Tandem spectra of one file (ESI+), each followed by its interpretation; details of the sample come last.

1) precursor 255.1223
(85.0284,1000) C4H5O2+
(195.1013,569) C11H15O3+ loss of C2H4O2
(162.1124,395)
(135.0804,252) C9H11O+
(93.0699,239) C7H9+
(95.0855,232) C7H11+
(219.1378,229)
(81.0699,215) C6H9+
(60.0811,210)
(177.0289,175)
(79.0542,174) C6H7+
(131.0855,168) C10H11+
(67.0545,163) C5H7+
(88.0393,158)
(105.0699,157) C8H9+
(117.0698,155) C9H9+
(109.1010,149) C8H13+
(107.0854,140) C8H11+
Annotation: Likely formula C13H18O5 ([M+H]+, ion C13H19O5+). (p = 0.85). It comes off at 4.1 min.

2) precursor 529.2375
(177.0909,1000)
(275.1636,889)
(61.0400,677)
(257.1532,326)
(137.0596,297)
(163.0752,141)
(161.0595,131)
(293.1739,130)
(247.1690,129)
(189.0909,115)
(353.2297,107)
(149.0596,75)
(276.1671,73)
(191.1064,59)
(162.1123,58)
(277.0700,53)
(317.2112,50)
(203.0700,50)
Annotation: By mass alone: 162.1123 C7H16NO3+. Tentative formulas, best first: C24H37N2O11+ 0.18. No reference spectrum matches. It comes off at 4.1 min.

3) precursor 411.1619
(135.1167,1000) C10H15+
(109.1011,948) C8H13+
(107.0854,896) C8H11+
(93.0698,859) C7H9+
(189.1636,676) C14H21+
(133.1011,417) C10H13+
(95.0855,364) C7H11+
(119.0854,327) C9H11+
(147.1167,305) C11H15+
(81.0700,266) C6H9+
(85.0284,252) C4H5O2+
(235.1305,245) C12H20NaO3+
(217.1585,242) C15H21O+
(121.1010,220) C9H13+
(105.0698,196) C8H9+
(175.1481,191) C13H19+
(69.0702,174) C5H9+
(161.0960,166) C11H13O+
Annotation: Tentative composition C18H28NaO9+. The call may need more than this one scan. (p = 0.68). It comes off at 4.1 min.

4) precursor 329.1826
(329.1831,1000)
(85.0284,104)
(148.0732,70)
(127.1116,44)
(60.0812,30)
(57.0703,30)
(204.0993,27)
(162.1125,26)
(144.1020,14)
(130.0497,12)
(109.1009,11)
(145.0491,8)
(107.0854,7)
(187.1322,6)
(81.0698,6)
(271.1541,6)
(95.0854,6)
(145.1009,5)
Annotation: By mass alone: 162.1125 C7H16NO3+, 144.1020 C7H14NO2+, 130.0497 C5H8NO3+, 127.1116 C8H15O+, 109.1009 C8H13+, 107.0854 C8H11+, 95.0854 C7H11+, 85.0284 C4H5O2+, 81.0698 C6H9+, 60.0812 C3H10N+, 57.0703 C4H9+. No formula scored well. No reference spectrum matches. It comes off at 4.1 min.

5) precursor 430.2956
(95.0854,1000) C7H11+
(76.0395,977) C2H6NO2+
(255.1588,974) C14H23O4+
(114.0661,820)
(159.1165,817) C12H15+
(121.1014,725) C9H13+
(237.1851,723) C15H25O2+
(109.1013,713) C8H13+
(81.0700,688) C6H9+
(133.1010,677) C10H13+
(219.1377,666) C14H19O2+
(412.2834,619) C26H38NO3+ loss of H2O
(105.0697,614) C8H9+
(145.1013,593) C11H13+
(147.1168,553) C11H15+
(113.0600,529) C6H9O2+
(161.1326,527) C12H17+
(201.1644,506) C15H21+
Annotation: Tentative composition C26H40NO4+. A better scan would help confirm this. (p = 0.89). It comes off at 4.1 min.

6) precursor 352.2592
(182.1175,1000) C10H16NO2+
(307.2007,409) C17H27N2O3+ loss of C2H7N
(122.0963,214) C8H12N+
(247.1802,209) C15H23N2O+
(164.1068,112) C10H14NO+
(197.0809,46)
(183.1208,45)
(126.0913,44) C7H12NO+
(289.1904,42) C17H25N2O2+ loss of C2H9NO
(308.2046,39)
(114.0662,28)
(83.0856,27)
(189.0543,20)
Annotation: Tentative composition C19H34N3O3+. (p = 0.82). It comes off at 4.1 min.

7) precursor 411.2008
(109.1011,1000) C8H13+
(135.1166,911) C10H15+
(107.0854,825) C8H11+
(93.0698,806) C7H9+
(189.1636,666) C14H21+
(133.1010,399) C10H13+
(95.0854,398) C7H11+
(119.0853,355) C9H11+
(147.1167,284) C11H15+
(81.0699,244) C6H9+
(217.1590,224) C15H21O+
(85.0284,217) C4H5O2+
(83.0493,204) C5H7O+
(121.1011,199) C9H13+
(105.0699,187) C8H9+
(235.1306,175)
(175.1477,174) C13H19+
(173.1322,147) C13H17+
Annotation: Tentative composition C21H31O8+. (p = 0.81). It comes off at 4.1 min.

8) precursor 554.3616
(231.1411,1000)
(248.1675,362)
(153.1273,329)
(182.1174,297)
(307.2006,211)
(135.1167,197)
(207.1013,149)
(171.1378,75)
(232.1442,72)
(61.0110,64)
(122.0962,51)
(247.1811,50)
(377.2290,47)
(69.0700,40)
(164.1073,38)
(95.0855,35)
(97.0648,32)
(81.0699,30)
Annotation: By mass alone: 171.1378 C10H19O2+, 153.1273 C10H17O+, 135.1167 C10H15+, 122.0962 C8H12N+. No formula scored well. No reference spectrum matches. It comes off at 4.1 min.

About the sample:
Organism or sample type: Homo sapiens
Acquired on: Q Exactive
Study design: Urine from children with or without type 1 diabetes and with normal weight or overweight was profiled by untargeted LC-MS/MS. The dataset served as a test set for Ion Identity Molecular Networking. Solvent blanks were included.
Material: urine
Clinical group: type 1 diabetes, overweight
Method: C18 RP-UHPLC, positive mode, Q Exactive
Title: IIN - Seed Urine Data
Accession: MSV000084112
